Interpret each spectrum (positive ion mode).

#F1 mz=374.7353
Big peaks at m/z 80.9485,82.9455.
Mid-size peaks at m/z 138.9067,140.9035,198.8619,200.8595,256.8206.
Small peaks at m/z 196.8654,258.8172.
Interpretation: Reads as inorganic or metal-containing ion. Elutes at 0.6 min.

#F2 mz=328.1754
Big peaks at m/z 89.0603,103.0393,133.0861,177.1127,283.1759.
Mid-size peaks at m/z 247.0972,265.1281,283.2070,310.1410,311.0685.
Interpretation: Best ion formula, uncertain: C16H26NO6+. Elutes at 2.5 min.
Fragment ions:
- 89.0603 C4H9O2+
- 103.0393 C4H7O3+
- 133.0861 C6H13O3+ (loss of C10H13NO3)
- 177.1127 C8H17O4+ (loss of C8H9NO2)
- 247.0972 C14H15O4+ (loss of C2H11NO2)

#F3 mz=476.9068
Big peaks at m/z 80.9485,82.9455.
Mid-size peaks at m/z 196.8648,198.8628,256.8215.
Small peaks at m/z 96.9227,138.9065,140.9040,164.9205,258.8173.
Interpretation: Reads as inorganic or metal-containing ion. Elutes at 0.6 min.

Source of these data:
Source given for the study: environmental samples
MS platform: Q Exactive
Preparation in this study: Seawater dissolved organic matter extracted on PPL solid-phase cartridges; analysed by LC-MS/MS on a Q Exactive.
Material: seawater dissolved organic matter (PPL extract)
Extract: PPL solid phase extraction
Setting: coastal survey (MBHUI)
Project: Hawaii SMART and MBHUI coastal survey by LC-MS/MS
